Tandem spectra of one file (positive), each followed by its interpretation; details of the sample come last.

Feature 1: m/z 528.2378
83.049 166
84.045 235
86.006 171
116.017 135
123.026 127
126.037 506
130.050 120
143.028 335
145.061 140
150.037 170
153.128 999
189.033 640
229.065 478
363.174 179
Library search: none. Ranked ion formulas (unconfirmed): C24H38N3O8S+ (100% of fragment height). By mass alone: 153.128 C10H17O+, 145.061 C5H9N2O3+, 130.050 C5H8NO3+, 84.045 C4H6NO+, 83.049 C5H7O+. Possible markers: 84.045 (glutamate or glutamine fragment). Eluted at 9.4 min.

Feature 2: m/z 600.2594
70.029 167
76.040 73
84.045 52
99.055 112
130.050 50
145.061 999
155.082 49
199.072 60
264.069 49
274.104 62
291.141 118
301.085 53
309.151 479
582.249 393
Best ion formula, uncertain: C27H42N3O10S+. Eluted at 9.5 min.
Peaks:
m/z 582.249 C27H40N3O9S+ (loss of H2O)
m/z 309.151 C17H25O3S+
m/z 301.085 C12H17N2O5S+
m/z 291.141 C17H23O2S+
m/z 274.104 C10H16N3O6+
m/z 199.072 C8H11N2O4+
m/z 155.082 C7H11N2O2+
m/z 145.061 C5H9N2O3+
m/z 130.050 C5H8NO3+
m/z 99.055 C4H7N2O+
m/z 84.045 C4H6NO+
m/z 76.040 C2H6NO2+
m/z 70.029 C3H4NO+

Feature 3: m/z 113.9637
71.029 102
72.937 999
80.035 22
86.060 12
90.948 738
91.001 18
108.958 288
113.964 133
Probably not a sample metabolite as such: iron adduct ion, FeC2H4NO+. Eluted at 9.5 min.

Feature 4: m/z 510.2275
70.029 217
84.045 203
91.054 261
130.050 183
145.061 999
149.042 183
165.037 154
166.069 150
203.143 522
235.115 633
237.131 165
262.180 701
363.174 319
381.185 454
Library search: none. Ranked ion formulas (unconfirmed): C24H36N3O7S+ (100% of fragment height). Precursor loses C5H7NO3 to 381.185. By mass alone: 145.061 C5H9N2O3+, 130.050 C5H8NO3+, 91.054 C7H7+, 84.045 C4H6NO+, 70.029 C3H4NO+. Possible markers: 91.054 (benzyl or tropylium), 84.045 (glutamate or glutamine fragment). Eluted at 9.6 min.

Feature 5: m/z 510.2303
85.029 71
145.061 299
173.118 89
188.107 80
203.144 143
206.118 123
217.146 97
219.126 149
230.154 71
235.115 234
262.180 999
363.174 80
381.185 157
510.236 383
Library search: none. No confident formula. By mass alone: 173.118 C9H17O3+, 145.061 C5H9N2O3+, 85.029 C4H5O2+. Eluted at 9.6 min.

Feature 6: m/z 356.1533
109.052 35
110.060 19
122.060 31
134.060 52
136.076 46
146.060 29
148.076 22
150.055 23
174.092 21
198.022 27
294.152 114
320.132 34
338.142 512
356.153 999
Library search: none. Ranked ion formulas (unconfirmed): C17H26NO5S+ (100% of fragment height). If right, neutral C17H25NO5S, [M+H]+. Assuming C17H26NO5S+: fragments: 338.142 C17H24NO4S+, 320.132 C17H22NO3S+, 294.152 C16H24NO2S+, 198.022 C8H8NO3S+, 174.092 C11H12NO+, 150.055 C8H8NO2+, 148.076 C9H10NO+, 146.060 C9H8NO+, 136.076 C8H10NO+, 134.060 C8H8NO+, 122.060 C7H8NO+. Precursor loses H2O to 338.142. Eluted at 9.6 min.

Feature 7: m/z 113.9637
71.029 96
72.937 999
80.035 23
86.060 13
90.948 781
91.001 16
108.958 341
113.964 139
Probably not a sample metabolite as such: iron adduct ion, FeC2H4NO+. Eluted at 9.7 min.

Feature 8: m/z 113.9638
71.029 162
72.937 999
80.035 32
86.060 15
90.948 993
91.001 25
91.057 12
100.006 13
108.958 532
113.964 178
Probably not a sample metabolite as such: iron adduct ion, FeC2H4NO+. Eluted at 9.8 min.

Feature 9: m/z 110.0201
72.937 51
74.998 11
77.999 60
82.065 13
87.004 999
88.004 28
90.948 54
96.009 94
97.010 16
Probably not a sample metabolite as such: magnesium adduct ion, MgC2H4N3O+. Eluted at 9.9 min.

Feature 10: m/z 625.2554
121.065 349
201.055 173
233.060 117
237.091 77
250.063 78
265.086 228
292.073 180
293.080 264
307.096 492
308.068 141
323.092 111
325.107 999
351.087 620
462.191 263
Tentatively Grossamide or its isomer, COc1cc(C2Oc3c(OC)cc(C=CC(=O)NCCc4ccc(O)cc4)cc3C2C(=O)NCCc2ccc(O)cc2)ccc1O (C36H36N2O8, [M+H]+). Eluted at 9.9 min.
Peaks:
m/z 462.191 C27H28NO6+
m/z 351.087 C20H15O6+
m/z 325.107 C19H17O5+
m/z 323.092 C19H15O5+
m/z 308.068 C18H12O5+•
m/z 307.096 C19H15O4+
m/z 293.080 C18H13O4+
m/z 292.073 C18H12O4+•
m/z 265.086 C17H13O3+
m/z 237.091 C16H13O2+
m/z 233.060 C16H9O2+
m/z 201.055 C12H9O3+
m/z 121.065 C8H9O+
Chance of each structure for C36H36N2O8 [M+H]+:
Grossamide or its isomer, COc1cc(C2Oc3c(OC)cc(C=CC(=O)NCCc4ccc(O)cc4)cc3C2C(=O)NCCc2ccc(O)cc2)ccc1O, p=0.54
COc1cc(C=C(C(=O)NCCc2ccc(O)cc2)C(=Cc2ccc(O)c(OC)c2)C(=O)NCCc2ccc(O)cc2)ccc1O, p=0.03
not listed, p=0.43

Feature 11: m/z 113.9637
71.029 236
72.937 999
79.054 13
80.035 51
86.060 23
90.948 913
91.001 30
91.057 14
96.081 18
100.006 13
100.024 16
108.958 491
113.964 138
Probably not a sample metabolite as such: iron adduct ion, FeC2H4NO+. Eluted at 10.2 min.

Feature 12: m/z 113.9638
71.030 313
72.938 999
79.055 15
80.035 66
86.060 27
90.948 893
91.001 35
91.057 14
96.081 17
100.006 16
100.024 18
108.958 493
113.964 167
Probably not a sample metabolite as such: iron adduct ion, FeC2H4NO+. Eluted at 10.3 min.

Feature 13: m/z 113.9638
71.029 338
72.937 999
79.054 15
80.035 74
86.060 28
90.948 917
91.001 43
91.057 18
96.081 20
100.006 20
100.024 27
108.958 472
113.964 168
Probably not a sample metabolite as such: iron adduct ion, FeC2H4NO+. Eluted at 10.5 min.

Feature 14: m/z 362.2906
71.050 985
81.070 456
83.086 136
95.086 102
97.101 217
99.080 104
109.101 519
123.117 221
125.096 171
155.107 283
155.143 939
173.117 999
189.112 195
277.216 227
A weak lead: FA 19:1;O3, C19H36O5, [M+NH4]+. Eluted at 10.6 min.
Peaks:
m/z 277.216 C18H29O2+ (loss of CH11NO3)
m/z 189.112 C9H17O4+
m/z 173.117 C9H17O3+
m/z 155.143 C10H19O+
m/z 155.107 C9H15O2+
m/z 125.096 C8H13O+
m/z 123.117 C9H15+
m/z 109.101 C8H13+
m/z 99.080 C6H11O+
m/z 97.101 C7H13+
m/z 95.086 C7H11+
m/z 83.086 C6H11+
m/z 81.070 C6H9+
m/z 71.050 C4H7O+

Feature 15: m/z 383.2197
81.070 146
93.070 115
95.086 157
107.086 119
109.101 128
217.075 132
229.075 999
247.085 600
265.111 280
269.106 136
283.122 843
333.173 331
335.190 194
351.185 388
Best ion formula, uncertain: C24H31O4+. A better scan would help confirm this. Much of the strong signal is not assigned to this ion. Eluted at 10.6 min.

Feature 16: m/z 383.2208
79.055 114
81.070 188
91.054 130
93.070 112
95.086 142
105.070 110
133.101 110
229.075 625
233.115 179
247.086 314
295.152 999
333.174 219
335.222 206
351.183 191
Ion formula C24H31O4+; adduct and structure open. A better scan would help confirm this. Eluted at 10.8 min.

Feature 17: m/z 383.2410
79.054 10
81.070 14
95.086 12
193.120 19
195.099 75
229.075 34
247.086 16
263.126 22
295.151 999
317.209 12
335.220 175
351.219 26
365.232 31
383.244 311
Best ion formula, uncertain: C19H36NaO6+. Eluted at 10.8 min.
Peaks:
m/z 383.244 C19H36NaO6+ precursor
m/z 335.220 C18H32NaO4+ (loss of CH4O2)
m/z 295.151 C14H24NaO5+ (loss of C5H12O)
m/z 195.099 C9H16NaO3+

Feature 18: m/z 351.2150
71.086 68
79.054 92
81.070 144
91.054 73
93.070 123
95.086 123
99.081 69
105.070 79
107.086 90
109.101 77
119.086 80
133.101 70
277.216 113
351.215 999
Ion formula C20H31O5+; adduct and structure open. A better scan would help confirm this. Eluted at 10.8 min.
Peaks:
m/z 351.215 C20H31O5+ precursor
m/z 277.216 C18H29O2+ (loss of C2H2O3)
m/z 133.101 C10H13+
m/z 119.086 C9H11+
m/z 109.101 C8H13+
m/z 107.086 C8H11+
m/z 105.070 C8H9+
m/z 99.081 C6H11O+
m/z 95.086 C7H11+
m/z 93.070 C7H9+
m/z 91.054 C7H7+
m/z 81.070 C6H9+
m/z 79.054 C6H7+
m/z 71.086 C5H11+

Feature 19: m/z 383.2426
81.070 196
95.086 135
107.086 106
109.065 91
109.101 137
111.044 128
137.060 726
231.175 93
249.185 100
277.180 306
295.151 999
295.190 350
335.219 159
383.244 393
C21H35O6+; most likely C21H34O6 as [M+H]+. No structure assigned. Eluted at 10.9 min.
Peaks:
m/z 383.244 C21H35O6+ precursor
m/z 295.190 C17H27O4+ (loss of C4H8O2)
m/z 277.180 C17H25O3+
m/z 249.185 C16H25O2+
m/z 231.175 C16H23O+
m/z 137.060 C8H9O2+
m/z 111.044 C6H7O2+
m/z 109.101 C8H13+
m/z 109.065 C7H9O+
m/z 107.086 C8H11+
m/z 95.086 C7H11+
m/z 81.070 C6H9+

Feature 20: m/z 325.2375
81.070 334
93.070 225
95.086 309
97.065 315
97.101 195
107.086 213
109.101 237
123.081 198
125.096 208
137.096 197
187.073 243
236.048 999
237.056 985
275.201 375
Ion formula C19H33O4+; adduct and structure open. A better scan would help confirm this. Eluted at 11.1 min.
Peaks:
m/z 275.201 C18H27O2+ (loss of CH6O2)
m/z 137.096 C9H13O+
m/z 125.096 C8H13O+
m/z 123.081 C8H11O+
m/z 109.101 C8H13+
m/z 107.086 C8H11+
m/z 97.101 C7H13+
m/z 97.065 C6H9O+
m/z 95.086 C7H11+
m/z 93.070 C7H9+
m/z 81.070 C6H9+

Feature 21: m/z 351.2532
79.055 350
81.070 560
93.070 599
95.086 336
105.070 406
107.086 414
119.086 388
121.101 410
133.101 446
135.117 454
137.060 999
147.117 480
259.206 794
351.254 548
A weak lead: MG 18:4, C21H34O4, [M+H]+. Eluted at 11.1 min.
Peaks:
m/z 351.254 C21H35O4+ precursor
m/z 259.206 C18H27O+ (loss of C3H8O3)
m/z 147.117 C11H15+
m/z 137.060 C8H9O2+
m/z 135.117 C10H15+
m/z 133.101 C10H13+
m/z 121.101 C9H13+
m/z 119.086 C9H11+
m/z 107.086 C8H11+
m/z 105.070 C8H9+
m/z 95.086 C7H11+
m/z 93.070 C7H9+
m/z 81.070 C6H9+
m/z 79.055 C6H7+

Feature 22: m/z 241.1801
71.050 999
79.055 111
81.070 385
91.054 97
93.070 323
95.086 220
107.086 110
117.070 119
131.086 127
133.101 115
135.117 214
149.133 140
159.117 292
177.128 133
C14H25O3+; most likely C14H24O3 as [M+H]+. No structure assigned. Eluted at 11.3 min.
Peaks:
m/z 177.128 C12H17O+ (loss of C2H8O2)
m/z 159.117 C12H15+ (loss of C2H10O3)
m/z 149.133 C11H17+ (loss of C3H8O3)
m/z 135.117 C10H15+
m/z 131.086 C10H11+
m/z 117.070 C9H9+
m/z 107.086 C8H11+
m/z 95.086 C7H11+
m/z 93.070 C7H9+
m/z 91.054 C7H7+
m/z 81.070 C6H9+
m/z 79.055 C6H7+
m/z 71.050 C4H7O+
Chance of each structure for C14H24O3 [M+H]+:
methyl 12-methoxydodeca-9,11-dienoate, COC=CC=CCCCCCCCC(=O)OC, p=0.21
not listed, p=0.79

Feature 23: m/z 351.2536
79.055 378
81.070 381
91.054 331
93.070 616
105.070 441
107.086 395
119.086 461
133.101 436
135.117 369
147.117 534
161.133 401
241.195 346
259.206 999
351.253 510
C21H35O4+; most likely C21H34O4 as [M+H]+. No structure assigned. Eluted at 11.3 min.
Peaks:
m/z 351.253 C21H35O4+ precursor
m/z 259.206 C18H27O+ (loss of C3H8O3)
m/z 241.195 C18H25+
m/z 161.133 C12H17+
m/z 147.117 C11H15+
m/z 135.117 C10H15+
m/z 133.101 C10H13+
m/z 119.086 C9H11+
m/z 107.086 C8H11+
m/z 105.070 C8H9+
m/z 93.070 C7H9+
m/z 91.054 C7H7+
m/z 81.070 C6H9+
m/z 79.055 C6H7+

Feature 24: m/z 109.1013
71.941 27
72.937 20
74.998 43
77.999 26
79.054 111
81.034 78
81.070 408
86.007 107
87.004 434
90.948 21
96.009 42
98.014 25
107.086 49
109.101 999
Ion formula C8H13+; adduct and structure open. Eluted at 11.3 min.

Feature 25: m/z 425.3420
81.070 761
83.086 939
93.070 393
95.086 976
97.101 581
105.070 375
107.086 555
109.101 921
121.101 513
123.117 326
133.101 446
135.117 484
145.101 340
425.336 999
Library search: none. Ranked ion formulas (unconfirmed): C29H45O2+ (100% of fragment height). Assuming C29H45O2+: fragments: 145.101 C11H13+, 135.117 C10H15+, 133.101 C10H13+, 123.117 C9H15+, 121.101 C9H13+, 109.101 C8H13+, 107.086 C8H11+, 105.070 C8H9+, 97.101 C7H13+, 95.086 C7H11+, 93.070 C7H9+, 83.086 C6H11+, 81.070 C6H9+. Eluted at 11.5 min.

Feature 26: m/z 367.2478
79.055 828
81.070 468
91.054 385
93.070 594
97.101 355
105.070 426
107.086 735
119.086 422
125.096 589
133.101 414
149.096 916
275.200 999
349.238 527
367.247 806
A weak lead: MG 18:4;O, C21H34O5, [M+H]+. Eluted at 11.5 min.
Peaks:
m/z 367.247 C21H35O5+ precursor
m/z 349.238 C21H33O4+ (loss of H2O)
m/z 275.200 C18H27O2+ (loss of C3H8O3)
m/z 149.096 C10H13O+
m/z 133.101 C10H13+
m/z 125.096 C8H13O+
m/z 119.086 C9H11+
m/z 107.086 C8H11+
m/z 105.070 C8H9+
m/z 97.101 C7H13+
m/z 93.070 C7H9+
m/z 91.054 C7H7+
m/z 81.070 C6H9+
m/z 79.055 C6H7+

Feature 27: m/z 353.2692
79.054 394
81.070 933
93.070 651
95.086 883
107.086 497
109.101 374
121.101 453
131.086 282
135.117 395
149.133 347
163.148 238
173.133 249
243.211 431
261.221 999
A weak lead: MG 18:3, C21H36O4, [M+H]+. Eluted at 11.6 min.
Peaks:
m/z 261.221 C18H29O+ (loss of C3H8O3)
m/z 243.211 C18H27+
m/z 173.133 C13H17+
m/z 163.148 C12H19+
m/z 149.133 C11H17+
m/z 135.117 C10H15+
m/z 131.086 C10H11+
m/z 121.101 C9H13+
m/z 109.101 C8H13+
m/z 107.086 C8H11+
m/z 95.086 C7H11+
m/z 93.070 C7H9+
m/z 81.070 C6H9+
m/z 79.054 C6H7+

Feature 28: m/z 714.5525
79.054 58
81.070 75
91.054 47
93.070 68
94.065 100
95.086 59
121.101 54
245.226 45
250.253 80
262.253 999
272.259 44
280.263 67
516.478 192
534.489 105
A weak lead: HexCer 34:2;O3, C40H75NO9, [M+H]+. Eluted at 11.8 min.
Peaks:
m/z 534.489 C34H64NO3+
m/z 516.478 C34H62NO2+
m/z 280.263 C18H34NO+
m/z 272.259 C16H34NO2+
m/z 262.253 C18H32N+
m/z 250.253 C17H32N+
m/z 245.226 C18H29+
m/z 121.101 C9H13+
m/z 95.086 C7H11+
m/z 94.065 C6H8N+
m/z 93.070 C7H9+
m/z 91.054 C7H7+
m/z 81.070 C6H9+
m/z 79.054 C6H7+

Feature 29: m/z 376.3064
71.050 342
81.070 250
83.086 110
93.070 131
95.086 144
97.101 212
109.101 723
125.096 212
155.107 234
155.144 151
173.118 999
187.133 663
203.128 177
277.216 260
C20H42NO5+; most likely C20H38O5 as [M+NH4]+. No structure assigned. Eluted at 11.8 min.
Peaks:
m/z 277.216 C18H29O2+ (loss of C2H13NO3)
m/z 203.128 C10H19O4+
m/z 187.133 C10H19O3+
m/z 173.118 C9H17O3+
m/z 155.144 C10H19O+
m/z 155.107 C9H15O2+
m/z 125.096 C8H13O+
m/z 109.101 C8H13+
m/z 97.101 C7H13+
m/z 95.086 C7H11+
m/z 93.070 C7H9+
m/z 83.086 C6H11+
m/z 81.070 C6H9+
m/z 71.050 C4H7O+

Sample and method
Sample origin: Solanum lycopersicum
Instrument: Q Exactive
Method: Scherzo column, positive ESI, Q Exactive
Extract: methanol-water (1:1)
Material: Mesocarp
Dataset: Tomato Endophyte Positive Mode
